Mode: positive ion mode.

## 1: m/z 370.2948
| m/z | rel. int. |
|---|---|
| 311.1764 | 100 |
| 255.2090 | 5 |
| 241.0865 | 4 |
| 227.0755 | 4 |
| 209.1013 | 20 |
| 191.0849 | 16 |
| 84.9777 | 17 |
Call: Tentative composition C21H40NO4+. This scan alone may not settle the call. Much of the strong signal is not assigned to this ion. Retention time: 302 s.

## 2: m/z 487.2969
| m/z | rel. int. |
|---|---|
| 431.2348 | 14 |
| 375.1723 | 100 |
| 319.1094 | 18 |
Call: [M+H]+ of C29H43O4P; best candidate, uncertain: CC(C)(C)c1cc2c(c(C(C)(C)C)c1)OP(=O)(O)Oc1c(cc(C(C)(C)C)cc1C(C)(C)C)C2. Likely class: Organic phosphoric acids and derivatives. Confidence 0.53. Retention time: 305 s.
Possible structures for C29H43O4P [M+H]+ (probability): CC(C)(C)c1cc2c(c(C(C)(C)C)c1)OP(=O)(O)Oc1c(cc(C(C)(C)C)cc1C(C)(C)C)C2 0.53; CC(C)(C)c1ccc2c(C(C)(C)C)c1Cc1c(C(C)(C)C)ccc(c1C(C)(C)C)OP(=O)(O)O2 0.04; COP1(=O)Oc2c(cc(C(C)(C)C)cc2C(C)(C)C)-c2cc(C(C)(C)C)cc(C(C)(C)C)c2O1 0.04; CC(C)(C)c1cc2c(c(C(C)(C)C)c1)Cc1c(cc(C(C)(C)C)cc1C(C)(C)C)OP(=O)(O)O2 0.04; not listed 0.35

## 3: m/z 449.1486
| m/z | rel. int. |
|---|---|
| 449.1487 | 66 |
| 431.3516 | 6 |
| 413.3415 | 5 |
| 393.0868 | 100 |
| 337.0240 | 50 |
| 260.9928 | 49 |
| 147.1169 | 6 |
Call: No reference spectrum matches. Ranked ion formulas (unconfirmed): C20H25N4O6S+ (score 0.36, explains 71%). Losses from the precursor: C4H8 to 393.0868. By mass alone: 147.1169 C11H15+. Retention time: 306 s.

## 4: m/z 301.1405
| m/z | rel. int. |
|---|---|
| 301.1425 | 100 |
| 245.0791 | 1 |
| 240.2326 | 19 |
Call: Composition C16H22NaO4+; not identified further. This ion alone may not settle the call. Retention time: 318 s.

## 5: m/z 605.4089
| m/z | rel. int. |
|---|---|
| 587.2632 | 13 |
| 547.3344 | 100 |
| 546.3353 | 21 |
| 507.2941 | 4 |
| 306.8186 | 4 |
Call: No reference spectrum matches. Ranked ion formulas (unconfirmed): C41H53N2O2+ (score 0.14, explains 44%). Losses from the precursor: C3H9N to 546.3353. Retention time: 322 s.

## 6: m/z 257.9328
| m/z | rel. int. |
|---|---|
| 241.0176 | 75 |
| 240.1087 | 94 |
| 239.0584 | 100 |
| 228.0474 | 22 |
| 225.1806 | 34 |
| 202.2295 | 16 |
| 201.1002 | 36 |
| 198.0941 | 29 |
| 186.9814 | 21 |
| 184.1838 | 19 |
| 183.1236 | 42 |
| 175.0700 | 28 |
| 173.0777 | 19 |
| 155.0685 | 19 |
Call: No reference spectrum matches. No confident formula. Retention time: 327 s.

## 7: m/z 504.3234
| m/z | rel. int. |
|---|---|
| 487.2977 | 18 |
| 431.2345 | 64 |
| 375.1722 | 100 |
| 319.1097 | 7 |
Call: Tentative composition C29H47NO4P+. Confidence 0.59. Retention time: 337 s.
Possible structures for C29H43O4P [M+NH4]+ (probability): CC(C)(C)c1cc2c(c(C(C)(C)C)c1)OP(=O)(O)Oc1c(cc(C(C)(C)C)cc1C(C)(C)C)C2 0.47; not listed 0.53

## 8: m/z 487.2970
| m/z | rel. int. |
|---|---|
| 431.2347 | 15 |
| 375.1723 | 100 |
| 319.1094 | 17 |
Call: [M+H]+ of C29H43O4P; best candidate, uncertain: CC(C)(C)c1cc2c(c(C(C)(C)C)c1)OP(=O)(O)Oc1c(cc(C(C)(C)C)cc1C(C)(C)C)C2. Likely class: Organic phosphoric acids and derivatives. Confidence 0.54. Retention time: 349 s.
Possible structures for C29H43O4P [M+H]+ (probability): CC(C)(C)c1cc2c(c(C(C)(C)C)c1)OP(=O)(O)Oc1c(cc(C(C)(C)C)cc1C(C)(C)C)C2 0.54; CC(C)(C)c1ccc2c(C(C)(C)C)c1Cc1c(C(C)(C)C)ccc(c1C(C)(C)C)OP(=O)(O)O2 0.04; COP1(=O)Oc2c(cc(C(C)(C)C)cc2C(C)(C)C)-c2cc(C(C)(C)C)cc(C(C)(C)C)c2O1 0.04; CC(C)(C)c1cc2c(c(C(C)(C)C)c1)Cc1c(cc(C(C)(C)C)cc1C(C)(C)C)OP(=O)(O)O2 0.04; not listed 0.34

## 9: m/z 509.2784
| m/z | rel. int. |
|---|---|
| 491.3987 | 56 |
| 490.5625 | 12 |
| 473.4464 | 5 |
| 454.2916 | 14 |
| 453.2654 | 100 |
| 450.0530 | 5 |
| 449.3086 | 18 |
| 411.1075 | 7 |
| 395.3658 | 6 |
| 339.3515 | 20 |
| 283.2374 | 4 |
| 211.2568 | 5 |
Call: Composition C29H43NaO4P+; not identified further. This ion alone may not settle the call. Much of the strong signal is not assigned to this ion. Retention time: 361 s.

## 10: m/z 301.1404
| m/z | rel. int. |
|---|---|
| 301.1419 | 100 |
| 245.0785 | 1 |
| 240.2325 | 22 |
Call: Composition C16H22NaO4+; not identified further. This ion alone may not settle the call. Retention time: 368 s.

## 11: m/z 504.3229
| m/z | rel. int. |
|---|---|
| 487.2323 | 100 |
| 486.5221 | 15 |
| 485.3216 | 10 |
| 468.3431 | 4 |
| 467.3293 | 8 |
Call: Tentative composition C29H47NO4P+. This scan alone may not settle the call. Much of the strong signal is not assigned to this ion. Retention time: 369 s.

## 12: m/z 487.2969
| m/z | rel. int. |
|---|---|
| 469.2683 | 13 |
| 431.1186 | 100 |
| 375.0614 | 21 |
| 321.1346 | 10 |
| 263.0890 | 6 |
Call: Composition C29H44O4P+; not identified further. This scan alone may not settle the call. Much of the strong signal is not assigned to this ion. Retention time: 378 s.

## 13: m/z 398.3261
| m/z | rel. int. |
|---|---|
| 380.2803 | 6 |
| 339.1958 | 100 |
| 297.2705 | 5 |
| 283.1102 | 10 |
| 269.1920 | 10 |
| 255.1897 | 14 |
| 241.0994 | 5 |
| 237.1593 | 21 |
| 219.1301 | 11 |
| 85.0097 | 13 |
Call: Tentative composition C23H44NO4+. This scan alone may not settle the call. Much of the strong signal is not assigned to this ion. Retention time: 381 s.

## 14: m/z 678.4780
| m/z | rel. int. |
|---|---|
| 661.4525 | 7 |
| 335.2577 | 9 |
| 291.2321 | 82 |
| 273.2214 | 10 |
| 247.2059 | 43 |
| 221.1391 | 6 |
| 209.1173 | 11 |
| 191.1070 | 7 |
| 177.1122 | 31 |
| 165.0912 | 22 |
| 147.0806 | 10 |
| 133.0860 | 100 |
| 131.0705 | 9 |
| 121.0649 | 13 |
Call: [M+NH4]+ of C35H64O11; a weak lead is CCCCCCCCCc1ccc(OCCOCCOCCOCCOCCOCCOCCOCCOCCOCCO)cc1 or something close to it. Confidence 0.53. Retention time: 388 s.
Possible structures for C35H64O11 [M+NH4]+ (probability): CCCCCCCCCc1ccc(OCCOCCOCCOCCOCCOCCOCCOCCOCCOCCO)cc1 0.34; CC(C)CC(C)CC(C)c1ccc(OCCOCCOCCOCCOCCOCCOCCOCCOCCOCCO)cc1 0.06; CCC(C)CCC(CC)c1ccc(OCCOCCOCCOCCOCCOCCOCCOCCOCCOCCO)cc1 0.06; CCCCCCC(C)(C)c1ccc(OCCOCCOCCOCCOCCOCCOCCOCCOCCOCCO)cc1 0.04; CC(C)CCCCCCc1ccc(OCCOCCOCCOCCOCCOCCOCCOCCOCCOCCO)cc1 0.03; not listed 0.47

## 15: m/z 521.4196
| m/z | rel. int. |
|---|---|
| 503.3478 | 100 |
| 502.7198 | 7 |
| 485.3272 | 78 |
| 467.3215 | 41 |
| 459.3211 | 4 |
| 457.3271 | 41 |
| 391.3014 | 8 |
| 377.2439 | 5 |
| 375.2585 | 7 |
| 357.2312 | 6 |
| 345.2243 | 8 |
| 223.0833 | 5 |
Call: Tentative composition C32H57O5+. This scan alone may not settle the call. Much of the strong signal is not assigned to this ion. Retention time: 390 s.

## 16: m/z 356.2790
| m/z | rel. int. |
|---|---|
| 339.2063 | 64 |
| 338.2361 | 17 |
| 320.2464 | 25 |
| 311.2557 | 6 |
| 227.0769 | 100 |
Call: Tentative composition C20H38NO4+. This scan alone may not settle the call. Much of the strong signal is not assigned to this ion. Retention time: 391 s.

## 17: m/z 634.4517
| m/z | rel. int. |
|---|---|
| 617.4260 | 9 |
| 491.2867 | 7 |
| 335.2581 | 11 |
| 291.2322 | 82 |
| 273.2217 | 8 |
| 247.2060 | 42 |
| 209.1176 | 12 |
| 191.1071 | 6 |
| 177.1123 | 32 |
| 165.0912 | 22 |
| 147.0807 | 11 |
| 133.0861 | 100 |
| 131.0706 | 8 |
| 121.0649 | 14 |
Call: [M+NH4]+ of C33H60O10; best candidate, uncertain: Nonoxynol-9, CCCCCCCCCc1ccc(OCCOCCOCCOCCOCCOCCOCCOCCOCCO)cc1. Confidence 0.52. Retention time: 392 s.
Possible structures for C33H60O10 [M+NH4]+ (probability): Nonoxynol-9, CCCCCCCCCc1ccc(OCCOCCOCCOCCOCCOCCOCCOCCOCCO)cc1 0.52; CCC(C)CCC(CC)c1ccc(OCCOCCOCCOCCOCCOCCOCCOCCOCCO)cc1 0.07; CCC(C)CC(C)(CC)c1ccc(OCCOCCOCCOCCOCCOCCOCCOCCOCCO)cc1 0.06; CCCCCCC(C)(C)c1ccc(OCCOCCOCCOCCOCCOCCOCCOCCOCCO)cc1 0.05; not listed 0.30

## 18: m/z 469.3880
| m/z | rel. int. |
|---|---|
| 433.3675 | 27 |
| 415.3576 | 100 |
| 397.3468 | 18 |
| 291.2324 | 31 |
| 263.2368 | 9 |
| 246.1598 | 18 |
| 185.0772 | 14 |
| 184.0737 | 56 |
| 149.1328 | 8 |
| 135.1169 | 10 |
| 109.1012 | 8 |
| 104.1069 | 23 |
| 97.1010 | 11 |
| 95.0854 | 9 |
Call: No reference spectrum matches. No confident formula. Losses from the precursor: 2 H2O to 433.3675, 3 H2O to 415.3576. By mass alone: 135.1169 C10H15+, 104.1069 C5H14NO+, 97.1010 C7H13+. Often a marker: 104.1069 (choline); isomers are possible. Retention time: 394 s.

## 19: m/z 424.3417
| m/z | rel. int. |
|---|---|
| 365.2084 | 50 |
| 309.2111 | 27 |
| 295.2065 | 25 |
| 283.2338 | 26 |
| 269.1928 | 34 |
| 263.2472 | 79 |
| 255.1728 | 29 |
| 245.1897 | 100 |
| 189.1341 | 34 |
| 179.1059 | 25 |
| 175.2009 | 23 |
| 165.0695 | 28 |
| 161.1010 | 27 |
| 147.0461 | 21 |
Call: Tentative composition C25H46NO4+. This scan alone may not settle the call. Much of the strong signal is not assigned to this ion. Retention time: 398 s.

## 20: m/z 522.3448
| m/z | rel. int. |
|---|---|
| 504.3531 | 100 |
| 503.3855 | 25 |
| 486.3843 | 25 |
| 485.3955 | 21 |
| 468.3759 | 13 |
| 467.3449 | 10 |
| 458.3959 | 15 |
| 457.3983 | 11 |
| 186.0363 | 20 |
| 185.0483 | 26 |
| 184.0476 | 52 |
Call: Tentative composition C26H51NO7P+. What was isolated is the M+2 isotope of that ion. Retention time: 401 s.

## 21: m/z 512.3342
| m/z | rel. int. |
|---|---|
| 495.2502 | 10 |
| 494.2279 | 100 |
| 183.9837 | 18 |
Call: Composition C24H51NO8P+; not identified further. This scan alone may not settle the call. Much of the strong signal is not assigned to this ion. Retention time: 402 s.

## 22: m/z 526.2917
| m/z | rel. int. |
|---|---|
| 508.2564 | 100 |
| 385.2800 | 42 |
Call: Tentative composition C27H45NO7P+. This scan alone may not settle the call. Retention time: 402 s.

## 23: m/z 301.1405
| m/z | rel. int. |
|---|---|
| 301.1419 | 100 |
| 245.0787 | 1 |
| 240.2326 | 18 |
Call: Tentative composition C16H22NaO4+. This scan alone may not settle the call. Retention time: 410 s.

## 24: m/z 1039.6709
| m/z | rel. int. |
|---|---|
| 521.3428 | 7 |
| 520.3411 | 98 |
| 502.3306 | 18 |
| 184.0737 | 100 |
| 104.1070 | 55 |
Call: Tentative composition C52H101N2O14P2+. Confidence 0.84. Retention time: 411 s.

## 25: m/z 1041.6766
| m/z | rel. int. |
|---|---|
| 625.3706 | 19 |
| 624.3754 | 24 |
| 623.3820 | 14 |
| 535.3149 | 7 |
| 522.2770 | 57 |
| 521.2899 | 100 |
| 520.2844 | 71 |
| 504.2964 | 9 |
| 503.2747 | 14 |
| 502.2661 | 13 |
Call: Tentative composition C52H101N2O14P2+. What was isolated is the M+2 isotope of that ion. Retention time: 415 s.

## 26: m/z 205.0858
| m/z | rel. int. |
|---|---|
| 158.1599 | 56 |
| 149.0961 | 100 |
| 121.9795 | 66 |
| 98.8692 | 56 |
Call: Tentative composition C12H13O3+. Retention time: 418 s.

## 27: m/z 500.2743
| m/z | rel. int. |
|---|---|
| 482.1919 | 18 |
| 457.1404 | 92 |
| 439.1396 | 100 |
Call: Composition C23H44NNaO7P+; not identified further. This scan alone may not settle the call. Much of the strong signal is not assigned to this ion. Retention time: 424 s.

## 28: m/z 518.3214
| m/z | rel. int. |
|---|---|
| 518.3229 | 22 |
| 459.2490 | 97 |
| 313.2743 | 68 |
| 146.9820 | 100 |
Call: A weak lead: LPC 16:0, C24H50NO7P, [M+Na]+. Confidence 0.64. Retention time: 435 s.

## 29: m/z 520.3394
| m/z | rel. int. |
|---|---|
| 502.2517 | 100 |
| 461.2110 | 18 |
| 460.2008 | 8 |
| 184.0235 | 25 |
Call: Tentative composition C26H51NO7P+. Much of the strong signal is not assigned to this ion. Retention time: 439 s.

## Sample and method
Species: Homo sapiens
Mass spectrometer: LTQ Velos ETD
Study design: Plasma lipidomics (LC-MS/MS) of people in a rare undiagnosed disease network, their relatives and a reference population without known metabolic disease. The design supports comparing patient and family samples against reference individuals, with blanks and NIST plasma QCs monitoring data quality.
Run details: material: blood plasma; clinical group: undiagnosed disease network participant (proband or relative); method: LC-MS/MS lipidomics positive mode
Data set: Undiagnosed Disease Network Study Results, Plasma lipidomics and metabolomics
